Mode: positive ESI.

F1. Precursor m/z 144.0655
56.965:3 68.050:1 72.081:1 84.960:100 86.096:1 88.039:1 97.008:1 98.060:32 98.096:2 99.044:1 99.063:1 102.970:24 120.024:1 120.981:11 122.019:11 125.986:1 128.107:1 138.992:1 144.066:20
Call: Tentative composition C6H10NO3+. Another ion of the same compound would help confirm this. Some main peaks are unassigned, so the spectrum may be mixed. It comes off at 0.9 min.

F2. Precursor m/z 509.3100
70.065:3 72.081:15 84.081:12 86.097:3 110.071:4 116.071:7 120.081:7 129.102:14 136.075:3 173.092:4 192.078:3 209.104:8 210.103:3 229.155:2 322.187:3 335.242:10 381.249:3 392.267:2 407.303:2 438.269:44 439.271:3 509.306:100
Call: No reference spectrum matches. No formula scored well. Small ions: 173.092 C7H13N2O3+, 129.102 C6H13N2O+, 120.081 C8H10N+, 116.071 C5H10NO2+, 110.071 C5H8N3+, 86.097 C5H12N+, 84.081 C5H10N+, 72.081 C4H10N+, 70.065 C4H8N+. Often a marker: 84.081 (lysine or pipecolate immonium); isomers are possible. It comes off at 0.9 min.

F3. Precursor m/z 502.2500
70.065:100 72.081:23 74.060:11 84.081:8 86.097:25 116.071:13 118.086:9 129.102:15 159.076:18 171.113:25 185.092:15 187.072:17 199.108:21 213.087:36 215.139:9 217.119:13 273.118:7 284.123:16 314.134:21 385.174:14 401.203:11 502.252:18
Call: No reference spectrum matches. Candidate ion formulas, none certain: C21H36N5O9+ (100% of fragment height). Small ions: 171.113 C8H15N2O2+, 159.076 C6H11N2O3+, 129.102 C6H13N2O+, 118.086 C5H12NO2+, 116.071 C5H10NO2+, 86.097 C5H12N+, 84.081 C5H10N+, 74.060 C3H8NO+, 72.081 C4H10N+, 70.065 C4H8N+. Often a marker: 86.097 (leucine or isoleucine immonium), 70.065 (proline immonium); isomers are possible. It comes off at 1.0 min.

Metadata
Source: Homo sapiens
Instrument: Q Exactive
Preparation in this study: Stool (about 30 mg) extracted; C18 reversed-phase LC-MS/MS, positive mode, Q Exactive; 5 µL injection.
Material: feces
Method: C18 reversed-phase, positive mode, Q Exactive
Clinical group: inflammatory bowel disease
Title: SEED - Hyperbaric
